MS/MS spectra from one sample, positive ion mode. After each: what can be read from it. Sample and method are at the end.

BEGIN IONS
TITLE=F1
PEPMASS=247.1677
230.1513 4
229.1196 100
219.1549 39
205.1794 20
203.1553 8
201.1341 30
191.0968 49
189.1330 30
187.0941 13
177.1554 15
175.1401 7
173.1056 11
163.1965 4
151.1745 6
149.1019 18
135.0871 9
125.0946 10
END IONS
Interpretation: Composition C16H23O2+; not identified further. A better scan would help confirm this. Much of the strong signal is not assigned to this ion. Eluted at 396 s.

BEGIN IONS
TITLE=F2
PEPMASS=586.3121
569.2872 38 C36H41O6+ (loss of NH3)
419.2201 6 C27H31O4+ (loss of C9H13NO2)
325.1782 47 C21H25O3+
285.1472 46 C18H21O3+
199.1685 4 C12H23O2+
191.1060 5 C12H15O2+
173.0953 11 C12H13O+
135.0798 100 C9H11O+
133.0642 14 C9H9O+
107.0485 4 C7H7O+
END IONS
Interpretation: Tentatively CC(C)(c1ccc(O)cc1)c1ccc(OCC(O)COc2ccc(C(C)(C)c3ccc(OCC4CO4)cc3)cc2)cc1 or a related isomer (C36H40O6, [M+NH4]+). Likely class: Benzene and substituted derivatives. Eluted at 400 s.
Candidates for C36H40O6 [M+NH4]+, with the chance of each: CC(C)(c1ccc(O)cc1)c1ccc(OCC(O)COc2ccc(C(C)(C)c3ccc(OCC4CO4)cc3)cc2)cc1 (39%); CC1(C)c2ccc(cc2)OCC(O)COc2ccc(cc2)C(C)(C)c2ccc(cc2)OCC(O)COc2ccc1cc2 (32%); something else (29%)

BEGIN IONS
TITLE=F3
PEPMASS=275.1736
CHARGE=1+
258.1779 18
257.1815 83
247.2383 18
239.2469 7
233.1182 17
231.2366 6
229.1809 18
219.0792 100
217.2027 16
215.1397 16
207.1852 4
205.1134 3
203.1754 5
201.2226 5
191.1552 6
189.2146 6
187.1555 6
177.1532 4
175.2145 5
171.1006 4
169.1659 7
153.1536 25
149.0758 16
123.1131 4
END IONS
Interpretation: Tentative composition C16H23N2O2+. This ion alone may not settle the call. Eluted at 373 s.

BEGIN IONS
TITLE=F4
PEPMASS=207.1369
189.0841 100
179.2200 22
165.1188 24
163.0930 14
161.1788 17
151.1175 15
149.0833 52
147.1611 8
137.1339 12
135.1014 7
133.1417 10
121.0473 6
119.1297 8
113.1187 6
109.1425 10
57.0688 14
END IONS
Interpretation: Composition C13H19O2+; not identified further. A better scan would help confirm this. Much of the strong signal is not assigned to this ion. Eluted at 392 s.

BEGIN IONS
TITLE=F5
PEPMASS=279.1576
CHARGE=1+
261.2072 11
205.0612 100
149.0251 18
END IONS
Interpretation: Composition C16H23O4+; not identified further. A better scan would help confirm this. Much of the strong signal is not assigned to this ion. Eluted at 405 s.

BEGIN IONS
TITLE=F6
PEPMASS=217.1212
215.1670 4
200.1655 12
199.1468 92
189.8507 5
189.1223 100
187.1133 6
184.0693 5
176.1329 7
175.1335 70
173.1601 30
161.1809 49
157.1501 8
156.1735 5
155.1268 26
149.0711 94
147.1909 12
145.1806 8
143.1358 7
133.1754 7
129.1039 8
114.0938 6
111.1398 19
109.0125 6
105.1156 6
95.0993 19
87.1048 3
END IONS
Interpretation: Composition C14H17O2+; not identified further. A better scan would help confirm this. Much of the strong signal is not assigned to this ion. Eluted at 398 s.

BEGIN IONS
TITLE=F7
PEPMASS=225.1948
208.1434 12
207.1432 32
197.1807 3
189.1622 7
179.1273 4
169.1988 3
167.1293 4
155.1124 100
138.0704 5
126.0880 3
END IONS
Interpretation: Tentative composition C13H25N2O+. A better scan would help confirm this. Much of the strong signal is not assigned to this ion. Eluted at 392 s.

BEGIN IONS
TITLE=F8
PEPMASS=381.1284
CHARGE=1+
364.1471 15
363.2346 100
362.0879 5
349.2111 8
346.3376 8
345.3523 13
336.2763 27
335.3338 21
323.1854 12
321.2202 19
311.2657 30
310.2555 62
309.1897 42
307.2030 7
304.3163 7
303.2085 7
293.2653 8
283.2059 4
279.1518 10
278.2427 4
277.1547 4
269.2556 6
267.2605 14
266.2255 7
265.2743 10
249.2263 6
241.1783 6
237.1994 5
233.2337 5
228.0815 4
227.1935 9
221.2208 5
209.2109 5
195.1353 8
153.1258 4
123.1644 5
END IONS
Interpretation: Tentative composition C20H22NaO6+. Eluted at 388 s.

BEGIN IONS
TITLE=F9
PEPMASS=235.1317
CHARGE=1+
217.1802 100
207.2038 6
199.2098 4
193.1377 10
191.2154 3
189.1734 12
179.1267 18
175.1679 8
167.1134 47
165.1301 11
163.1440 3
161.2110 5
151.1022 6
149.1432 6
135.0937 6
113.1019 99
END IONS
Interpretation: Composition C14H19O3+; not identified further. A better scan would help confirm this. Much of the strong signal is not assigned to this ion. Eluted at 389 s.

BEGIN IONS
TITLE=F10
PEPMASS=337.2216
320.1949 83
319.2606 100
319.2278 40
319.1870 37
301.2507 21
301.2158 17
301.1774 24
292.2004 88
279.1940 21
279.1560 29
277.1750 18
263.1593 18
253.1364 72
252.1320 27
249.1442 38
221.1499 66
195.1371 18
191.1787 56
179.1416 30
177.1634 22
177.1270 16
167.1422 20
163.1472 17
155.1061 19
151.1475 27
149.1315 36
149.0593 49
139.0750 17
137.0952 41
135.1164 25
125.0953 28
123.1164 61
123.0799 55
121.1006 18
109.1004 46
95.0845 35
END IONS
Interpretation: Mass differences fit NH3 to 320.1949, CH3NO to 292.2004. By mass alone: 137.0952 C9H13O+, 135.1164 C10H15+, 125.0953 C8H13O+, 123.1164 C9H15+, 123.0799 C8H11O+, 121.1006 C9H13+, 109.1004 C8H13+, 95.0845 C7H11+. No formula scored well. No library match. Eluted at 382 s.

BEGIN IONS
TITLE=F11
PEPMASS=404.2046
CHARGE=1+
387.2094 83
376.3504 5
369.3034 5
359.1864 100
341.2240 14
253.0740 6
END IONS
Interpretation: Composition C22H30NO6+; not identified further. A better scan would help confirm this. Eluted at 370 s.

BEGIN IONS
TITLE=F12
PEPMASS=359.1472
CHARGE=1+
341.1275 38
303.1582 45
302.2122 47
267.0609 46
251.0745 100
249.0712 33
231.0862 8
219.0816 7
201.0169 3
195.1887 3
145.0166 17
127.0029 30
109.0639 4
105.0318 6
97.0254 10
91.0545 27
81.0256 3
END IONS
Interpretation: Composition C20H23O6+; not identified further. A better scan would help confirm this. Much of the strong signal is not assigned to this ion. Eluted at 371 s.

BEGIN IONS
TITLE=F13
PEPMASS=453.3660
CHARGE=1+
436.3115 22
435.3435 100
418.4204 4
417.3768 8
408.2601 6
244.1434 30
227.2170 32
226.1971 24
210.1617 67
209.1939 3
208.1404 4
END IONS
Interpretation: Tentative composition C26H49N2O4+. A better scan would help confirm this. Much of the strong signal is not assigned to this ion. Eluted at 393 s.

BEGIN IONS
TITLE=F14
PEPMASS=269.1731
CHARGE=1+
251.1982 10
233.1503 100
223.2027 9
213.0670 14
205.1580 9 C14H21O+ (loss of CH2O2 + H2O)
195.1371 63 C12H19O2+ (loss of C3H6O2)
191.1423 16 C13H19O+ (loss of C2H6O3)
180.1017 11
163.1475 16 C12H19+ (loss of C3H6O4)
153.0903 11 C9H13O2+ (loss of C6H12O2)
151.1476 22 C11H19+ (loss of C4H6O4)
151.1111 10 C10H15O+ (loss of C5H10O3)
151.0728 11
149.1318 23 C11H17+ (loss of C4H8O4)
149.0960 10 C10H13O+ (loss of C5H12O3)
147.1162 12 C11H15+ (loss of C4H10O4)
140.1067 9
139.0749 18 C8H11O2+ (loss of C7H14O2)
138.1274 15
137.1320 16 C10H17+ (loss of C5H8O4)
137.0956 48 C9H13O+ (loss of C6H12O3)
135.1161 21 C10H15+ (loss of C5H10O4)
135.0801 13 C9H11O+ (loss of C6H14O3)
125.0958 19 C8H13O+ (loss of C7H12O3)
123.1164 51 C9H15+ (loss of C6H10O4)
123.0800 36 C8H11O+ (loss of C7H14O3)
122.0957 12
121.1006 27 C9H13+ (loss of C6H12O4)
119.0851 9 C9H11+ (loss of C6H14O4)
113.0589 15 C6H9O2+ (loss of C9H16O2)
111.0797 10 C7H11O+ (loss of C8H14O3)
109.1006 56 C8H13+ (loss of C7H12O4)
107.0851 24 C8H11+ (loss of C7H14O4)
97.1006 9 C7H13+ (loss of C8H12O4)
95.0848 25 C7H11+ (loss of C8H14O4)
93.0695 11 C7H9+ (loss of C8H16O4)
END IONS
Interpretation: C15H25O4+; most likely C15H24O4 as [M+H]+. No structure assigned. Eluted at 377 s.

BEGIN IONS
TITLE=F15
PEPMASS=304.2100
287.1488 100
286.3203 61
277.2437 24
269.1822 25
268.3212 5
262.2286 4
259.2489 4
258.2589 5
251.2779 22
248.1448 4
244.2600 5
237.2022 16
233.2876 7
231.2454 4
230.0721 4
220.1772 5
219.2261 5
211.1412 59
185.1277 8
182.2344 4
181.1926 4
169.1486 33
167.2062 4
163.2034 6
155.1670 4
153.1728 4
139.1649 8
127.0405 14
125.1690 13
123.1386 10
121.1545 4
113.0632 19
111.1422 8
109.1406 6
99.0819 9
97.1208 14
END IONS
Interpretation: Tentative composition C15H30NO5+. A better scan would help confirm this. Much of the strong signal is not assigned to this ion. Eluted at 390 s.

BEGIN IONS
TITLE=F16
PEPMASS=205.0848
205.0853 100 C12H13O3+ precursor
187.1475 5
187.1108 15
177.1267 34
177.0901 28 C11H13O2+ (loss of CO)
177.0538 10 C10H9O3+ (loss of C2H4)
163.1472 3
163.1110 11
163.0744 3 C10H11O2+ (loss of C2H2O)
161.1318 3
161.0956 3 C11H13O+ (loss of CO2)
159.1152 3
159.0798 12 C11H11O+ (loss of CH2O2)
149.1314 4
149.0952 10 C10H13O+ (loss of C2O2)
149.0591 17 C9H9O2+ (loss of C3H4O)
147.1164 4
145.0999 2
135.1161 4
135.0798 20 C9H11O+ (loss of C3H2O2)
131.0489 3 C9H7O+ (loss of C3H6O2)
121.1007 4 C9H13+ (loss of C3O3)
109.1007 3
107.0487 3 C7H7O+ (loss of C5H6O2)
END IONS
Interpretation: Tentative composition C12H13O3+. Eluted at 388 s.

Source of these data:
Organism or sample type: Homo sapiens
Mass spectrometer: LTQ Orbitrap Velos
Treatment: icMERS-CoV infection
Method: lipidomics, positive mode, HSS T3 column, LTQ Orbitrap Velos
Time: 12 h
Material: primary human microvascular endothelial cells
Extract: MPLEx chloroform phase (lipids)
Dataset: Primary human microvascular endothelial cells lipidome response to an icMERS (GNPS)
